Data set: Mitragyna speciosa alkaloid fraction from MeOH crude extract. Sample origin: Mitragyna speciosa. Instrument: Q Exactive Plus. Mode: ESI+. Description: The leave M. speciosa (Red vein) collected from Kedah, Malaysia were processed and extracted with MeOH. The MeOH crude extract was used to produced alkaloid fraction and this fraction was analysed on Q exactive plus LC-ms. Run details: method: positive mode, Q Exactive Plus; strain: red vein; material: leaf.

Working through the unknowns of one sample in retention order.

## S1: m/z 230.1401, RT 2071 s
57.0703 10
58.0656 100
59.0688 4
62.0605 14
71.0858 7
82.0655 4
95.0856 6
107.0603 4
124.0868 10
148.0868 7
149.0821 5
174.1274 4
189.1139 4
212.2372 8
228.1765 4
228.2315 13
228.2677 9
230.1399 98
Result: Best ion formula, uncertain: C12H16N5+. Estimated probability 0.64.
Chance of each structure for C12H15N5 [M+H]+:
- Cc1cc(C)nc(Nc2nc(C)cc(C)n2)n1: 0.12
- Cc1cc(Nc2cc(C)nc(C)n2)nc(C)n1: 0.12
- Cc1cc(Nc2nc(C)cc(C)n2)nc(C)n1 (in silico): 0.04
- none of these: 0.72
Fragment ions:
- 230.1399 C12H16N5+ precursor
- 189.1139 C10H13N4+
- 149.0821 C7H9N4+
- 148.0868 C8H10N3+
- 124.0868 C6H10N3+
- 107.0603 C6H7N2+
- 95.0856 C7H11+
- 82.0655 C5H8N+
- 71.0858 C5H11+
- 58.0656 C3H8N+
- 57.0703 C4H9+

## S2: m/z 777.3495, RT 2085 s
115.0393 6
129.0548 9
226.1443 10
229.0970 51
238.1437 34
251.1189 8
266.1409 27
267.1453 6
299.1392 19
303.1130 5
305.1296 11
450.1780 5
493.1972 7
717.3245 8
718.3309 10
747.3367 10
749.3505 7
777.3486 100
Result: Precursor loses CH2O to 747.3367. By mass alone: 115.0393 C5H7O3+.

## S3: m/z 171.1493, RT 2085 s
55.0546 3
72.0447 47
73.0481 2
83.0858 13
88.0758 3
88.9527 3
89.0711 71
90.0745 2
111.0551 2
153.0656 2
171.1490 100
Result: Ion C9H19N2O+, likely [M+H]+ of C9H18N2O; structure open. Estimated probability 0.90.
Chance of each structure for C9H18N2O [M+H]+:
- 3-Cyclohexyl-1,1-dimethylurea, CN(C)C(=O)NC1CCCCC1: 0.14
- none of these: 0.86
Fragment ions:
- 171.1490 C9H19N2O+ precursor
- 89.0711 C3H9N2O+
- 88.0758 C4H10NO+
- 83.0858 C6H11+
- 72.0447 C3H6NO+
- 55.0546 C4H7+

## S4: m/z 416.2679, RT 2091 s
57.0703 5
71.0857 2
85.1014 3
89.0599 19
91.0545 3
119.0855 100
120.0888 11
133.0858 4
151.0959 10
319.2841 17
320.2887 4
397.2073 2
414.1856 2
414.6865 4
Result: [M+NH4]+ of C18H38O7S; a weak lead is 2-[2-(2-dodecoxyethoxy)ethoxy]ethyl hydrogen sulfate, CCCCCCCCCCCCOCCOCCOCCOS(=O)(=O)O or something close to it. Estimated probability 0.63.
Chance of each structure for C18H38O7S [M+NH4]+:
- 2-[2-(2-dodecoxyethoxy)ethoxy]ethyl hydrogen sulfate, CCCCCCCCCCCCOCCOCCOCCOS(=O)(=O)O: 0.63
- none of these: 0.37
Fragment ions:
- 319.2841 C18H39O4+
- 151.0959 C6H15O4+
- 119.0855 C9H11+
- 89.0599 C4H9O2+
- 57.0703 C4H9+

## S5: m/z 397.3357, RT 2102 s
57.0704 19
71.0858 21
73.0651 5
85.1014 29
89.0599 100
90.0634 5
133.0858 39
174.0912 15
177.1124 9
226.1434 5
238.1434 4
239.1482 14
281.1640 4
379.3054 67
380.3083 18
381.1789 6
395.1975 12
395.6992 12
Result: Ion C20H46NO6+, likely [M+NH4]+ of C20H42O6; structure open. Likely class: Organooxygen compounds. What was isolated is the M+1 isotope of that ion. Estimated probability 0.84.

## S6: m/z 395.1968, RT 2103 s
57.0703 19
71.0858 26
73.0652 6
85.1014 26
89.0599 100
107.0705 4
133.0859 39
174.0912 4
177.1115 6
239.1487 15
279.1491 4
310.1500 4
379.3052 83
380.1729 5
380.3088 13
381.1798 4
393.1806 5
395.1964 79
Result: Ion C23H27N2O4+, likely [M+H]+ of C23H26N2O4; structure open. Estimated probability 0.84.
Fragment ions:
- 395.1964 C23H27N2O4+ precursor
- 174.0912 C11H12NO+
- 107.0705 C4H11O3+
- 85.1014 C6H13+
- 73.0652 C4H9O+
- 71.0858 C5H11+
- 57.0703 C4H9+

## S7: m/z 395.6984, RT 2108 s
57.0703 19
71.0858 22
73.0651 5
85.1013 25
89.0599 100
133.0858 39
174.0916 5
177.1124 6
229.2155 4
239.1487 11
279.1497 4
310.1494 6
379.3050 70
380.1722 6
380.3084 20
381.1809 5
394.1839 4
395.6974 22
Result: By mass alone: 89.0599 C4H9O2+, 85.1013 C6H13+, 71.0858 C5H11+, 57.0703 C4H9+.

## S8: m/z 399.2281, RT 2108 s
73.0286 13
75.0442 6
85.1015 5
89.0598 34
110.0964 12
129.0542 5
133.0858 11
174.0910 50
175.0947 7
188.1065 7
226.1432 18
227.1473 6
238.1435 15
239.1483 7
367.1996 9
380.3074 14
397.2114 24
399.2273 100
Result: Tentatively Mitragynine, CCC1CN2CCc3c([nH]c4cccc(OC)c34)C2CC1C(=COC)C(=O)OC (C23H30N2O4, [M+H]+). Likely class: Corynanthean-type alkaloids. Estimated probability 0.58.
Chance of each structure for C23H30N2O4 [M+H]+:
- Mitragynine, CCC1CN2CCc3c([nH]c4cccc(OC)c34)C2CC1C(=COC)C(=O)OC: 0.58
- CCC1(C=C(OC)C(=O)OC)CCCN2CCc3c([nH]c4ccc(OC)cc34)C21: 0.06
- CCC1CN2CCC3(O)C(=Nc4cccc(C)c43)C2CC1C(=COC)C(=O)OC: 0.05
- CCC1CN2CCc3c([nH]c4cccc(OC)c34)C2CC1C(=CCO)C(=O)OC: 0.04
- CCC1CN2CCc3c([nH]c4cccc(OC)c34)C2CC1C(=COC)C(=O)CO: 0.03
- none of these: 0.24
Fragment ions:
- 399.2273 C23H31N2O4+ precursor
- 238.1435 C13H20NO3+
- 226.1432 C12H20NO3+
- 188.1065 C12H14NO+
- 174.0910 C11H12NO+
- 129.0542 C6H9O3+
- 110.0964 C7H12N+
- 85.1015 C6H13+
- 75.0442 C3H7O2+
- 73.0286 C3H5O2+
